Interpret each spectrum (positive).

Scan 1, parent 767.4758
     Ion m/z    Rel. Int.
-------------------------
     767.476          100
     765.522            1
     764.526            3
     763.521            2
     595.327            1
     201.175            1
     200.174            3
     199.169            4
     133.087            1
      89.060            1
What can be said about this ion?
Tentatively CCCCCCCCCC(=O)OCCOCCOCCOCCOCCOCCOCCOCCOCCOCCOCCOCCOCCO (C36H72O15, [M+Na]+). RT 338 s.

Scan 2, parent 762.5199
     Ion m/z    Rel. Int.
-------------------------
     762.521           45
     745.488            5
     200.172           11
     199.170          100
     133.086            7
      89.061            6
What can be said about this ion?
[M+NH4]+ of C36H72O15, probably CCCCCCCCCC(=O)OCCOCCOCCOCCOCCOCCOCCOCCOCCOCCOCCOCCOCCO. Class: Fatty Acyls. (p = 0.73). RT 338 s.
Structure candidates for C36H72O15 [M+NH4]+, most likely first: 73% CCCCCCCCCC(=O)OCCOCCOCCOCCOCCOCCOCCOCCOCCOCCOCCOCCOCCO | 27% none of these
Peaks: 762.521 precursor | 199.170 C12H23O2+ (piece *CCOC(=O)CCCCCCCCC) | 133.086 C6H13O3+ (piece *CCOCCOCCO) | 89.061 C4H9O2+ (piece *CCOCCO)

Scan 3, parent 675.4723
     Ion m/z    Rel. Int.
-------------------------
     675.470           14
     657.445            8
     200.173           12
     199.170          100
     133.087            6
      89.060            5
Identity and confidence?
Tentatively CCCCCCCCCC(=O)OCCOCCOCCOCCOCCOCCOCCOCCOCCOCCOCCO (C32H64O13, [M+NH4]+). The selected precursor is its M+1 isotope peak. (p = 0.59). RT 338 s.

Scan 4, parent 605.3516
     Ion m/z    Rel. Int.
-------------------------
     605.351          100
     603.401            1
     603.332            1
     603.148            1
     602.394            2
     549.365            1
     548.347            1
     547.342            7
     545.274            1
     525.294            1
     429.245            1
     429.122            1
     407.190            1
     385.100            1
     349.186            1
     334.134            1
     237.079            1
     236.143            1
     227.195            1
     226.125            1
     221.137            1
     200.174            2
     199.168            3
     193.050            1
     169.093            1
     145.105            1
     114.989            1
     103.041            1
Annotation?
Ion formula C28H54NaO12+; adduct and structure open. This scan alone may not settle the call. RT 340 s.

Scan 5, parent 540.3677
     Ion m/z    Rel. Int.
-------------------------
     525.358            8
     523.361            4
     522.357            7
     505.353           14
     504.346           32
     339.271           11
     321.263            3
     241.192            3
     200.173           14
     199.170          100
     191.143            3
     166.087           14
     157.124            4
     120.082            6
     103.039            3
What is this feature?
Ion C33H50NO5+, likely [M+H]+ of C33H49NO5; structure open. (p = 0.93). RT 340 s.
Structure candidates for C33H49NO5 [M+H]+, most likely first: 15% Phe-DCA, CC(CCC(=O)NC(Cc1ccccc1)C(=O)O)C1CCC2C3CCC4CC(O)CCC4(C)C3CC(O)C12C | 85% none of these
Peaks: 522.357 C33H48NO4+ loss of H2O | 504.346 C33H46NO3+ loss of 2 H2O | 199.170 C12H23O2+ | 166.087 C9H12NO2+ | 120.082 C8H10N+

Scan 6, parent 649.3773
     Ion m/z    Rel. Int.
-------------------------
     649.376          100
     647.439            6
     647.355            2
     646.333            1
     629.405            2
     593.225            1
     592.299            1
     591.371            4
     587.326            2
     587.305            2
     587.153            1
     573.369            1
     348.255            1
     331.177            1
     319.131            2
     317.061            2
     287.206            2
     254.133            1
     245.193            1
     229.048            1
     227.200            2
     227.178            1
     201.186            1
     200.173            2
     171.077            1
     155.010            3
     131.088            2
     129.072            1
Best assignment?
Best ion formula, uncertain: C30H58NaO13+. This scan alone may not settle the call. RT 341 s.

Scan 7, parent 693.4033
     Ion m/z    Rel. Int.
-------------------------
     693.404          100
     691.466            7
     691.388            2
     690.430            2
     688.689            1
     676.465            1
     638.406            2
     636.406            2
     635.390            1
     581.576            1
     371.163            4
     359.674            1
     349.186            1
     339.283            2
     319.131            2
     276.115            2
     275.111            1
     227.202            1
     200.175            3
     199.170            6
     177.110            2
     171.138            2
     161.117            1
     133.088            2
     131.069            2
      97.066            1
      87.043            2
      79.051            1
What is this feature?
Best ion formula, uncertain: C32H62NaO14+. Another ion of the same compound would help confirm this. RT 341 s.

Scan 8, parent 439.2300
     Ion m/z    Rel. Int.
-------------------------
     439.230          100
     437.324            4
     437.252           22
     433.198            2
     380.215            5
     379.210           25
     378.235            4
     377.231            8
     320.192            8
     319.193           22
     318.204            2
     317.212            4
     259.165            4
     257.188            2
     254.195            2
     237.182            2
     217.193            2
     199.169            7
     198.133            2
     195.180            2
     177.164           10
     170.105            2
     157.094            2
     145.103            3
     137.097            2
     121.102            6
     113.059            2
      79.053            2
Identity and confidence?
Best ion formula, uncertain: C21H36NaO8+. This scan alone may not settle the call. RT 342 s.

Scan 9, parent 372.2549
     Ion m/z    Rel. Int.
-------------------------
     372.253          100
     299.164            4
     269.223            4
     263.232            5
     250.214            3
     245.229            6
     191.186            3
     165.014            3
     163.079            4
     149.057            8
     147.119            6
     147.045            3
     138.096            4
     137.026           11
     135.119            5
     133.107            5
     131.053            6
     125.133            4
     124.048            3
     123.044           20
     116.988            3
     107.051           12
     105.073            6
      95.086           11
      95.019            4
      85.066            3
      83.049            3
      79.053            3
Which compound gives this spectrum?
Best ion formula, uncertain: C23H34NO3+. This scan alone may not settle the call. RT 342 s.

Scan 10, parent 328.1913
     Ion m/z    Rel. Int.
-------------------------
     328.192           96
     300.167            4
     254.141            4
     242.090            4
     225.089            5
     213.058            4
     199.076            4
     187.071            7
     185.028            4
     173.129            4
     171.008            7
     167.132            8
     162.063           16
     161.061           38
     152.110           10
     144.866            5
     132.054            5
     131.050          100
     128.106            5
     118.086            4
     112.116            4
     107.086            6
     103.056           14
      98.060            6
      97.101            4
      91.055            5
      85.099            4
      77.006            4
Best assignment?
Ion formula C20H26NO3+; adduct and structure open. This scan alone may not settle the call. (p = 0.93). RT 342 s.
Peaks: 328.192 precursor | 131.050 C9H7O+ | 128.106 C7H14NO+ | 107.086 C8H11+ | 98.060 C5H8NO+ | 97.101 C7H13+

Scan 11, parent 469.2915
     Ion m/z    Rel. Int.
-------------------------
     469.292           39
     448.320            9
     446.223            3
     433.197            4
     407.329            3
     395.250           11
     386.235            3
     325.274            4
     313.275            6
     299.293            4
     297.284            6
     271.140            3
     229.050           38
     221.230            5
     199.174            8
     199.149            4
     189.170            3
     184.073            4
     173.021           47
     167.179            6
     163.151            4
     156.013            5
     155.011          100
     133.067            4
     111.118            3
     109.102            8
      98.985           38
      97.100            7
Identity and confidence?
Likely the lipid LPG O-16:1 (C22H45O8P, [M+H]+). (p = 0.89). RT 343 s.
Peaks: 469.292 precursor | 325.274 C20H37O3+ | 313.275 C19H37O3+ | 199.149 C15H19+ | 173.021 C3H10O6P+ | 167.179 C12H23+ | 155.011 C3H8O5P+ | 109.102 C8H13+

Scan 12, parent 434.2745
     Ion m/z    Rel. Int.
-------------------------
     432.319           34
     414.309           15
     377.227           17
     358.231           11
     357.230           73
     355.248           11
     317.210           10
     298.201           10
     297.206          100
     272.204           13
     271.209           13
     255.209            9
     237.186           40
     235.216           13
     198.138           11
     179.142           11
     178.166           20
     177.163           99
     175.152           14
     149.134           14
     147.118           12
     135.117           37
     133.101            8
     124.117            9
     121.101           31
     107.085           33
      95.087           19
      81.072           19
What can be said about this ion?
Ion formula C21H40NO8+; adduct and structure open. This scan alone may not settle the call. (p = 0.94). RT 343 s.
Peaks: 355.248 C20H35O5+ loss of CH5NO3 | 317.210 C20H29O3+ | 298.201 C16H28NO4+ | 297.206 C17H29O4+ | 237.186 C15H25O2+ | 177.163 C13H21+ | 147.118 C11H15+ | 135.117 C10H15+ | 133.101 C10H13+ | 121.101 C9H13+ | 107.085 C8H11+

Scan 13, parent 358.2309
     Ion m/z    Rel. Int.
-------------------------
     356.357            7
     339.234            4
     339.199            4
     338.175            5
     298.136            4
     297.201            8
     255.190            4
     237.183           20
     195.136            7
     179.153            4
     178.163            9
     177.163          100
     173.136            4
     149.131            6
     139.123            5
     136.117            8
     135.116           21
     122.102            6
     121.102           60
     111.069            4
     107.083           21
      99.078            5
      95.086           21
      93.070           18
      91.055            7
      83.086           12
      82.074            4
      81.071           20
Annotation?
Low-mass fragments fit 121.102 C9H13+, 95.086 C7H11+, 93.070 C7H9+, 83.086 C6H11+, 81.071 C6H9+. Formula: undetermined. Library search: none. RT 343 s.

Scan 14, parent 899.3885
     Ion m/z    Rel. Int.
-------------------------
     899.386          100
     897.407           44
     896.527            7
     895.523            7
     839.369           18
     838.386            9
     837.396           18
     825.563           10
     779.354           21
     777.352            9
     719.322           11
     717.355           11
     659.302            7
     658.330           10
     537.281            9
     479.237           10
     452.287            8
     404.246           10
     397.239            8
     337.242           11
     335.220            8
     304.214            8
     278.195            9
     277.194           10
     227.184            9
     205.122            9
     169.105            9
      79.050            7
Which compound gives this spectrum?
Best ion formula, uncertain: C41H64NaO20+. This scan alone may not settle the call. RT 344 s.

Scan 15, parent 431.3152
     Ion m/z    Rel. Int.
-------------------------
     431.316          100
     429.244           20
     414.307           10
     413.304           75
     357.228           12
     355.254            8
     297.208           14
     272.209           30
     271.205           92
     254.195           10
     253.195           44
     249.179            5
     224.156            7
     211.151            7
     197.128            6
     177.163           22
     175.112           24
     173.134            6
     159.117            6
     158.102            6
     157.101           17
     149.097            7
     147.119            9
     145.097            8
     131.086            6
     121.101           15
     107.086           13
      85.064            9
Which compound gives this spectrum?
Best ion formula, uncertain: C27H43O4+. This scan alone may not settle the call. RT 344 s.

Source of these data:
Species: Homo sapiens
Instrument: maXis impact HD
Method: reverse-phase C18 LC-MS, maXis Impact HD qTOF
Extract: 90% ethanol-water
Material: stool (fecal swab)
Data set: American Gut Phase 1 - Metabolomics
Keywords: human, stool, fecal, metabolome
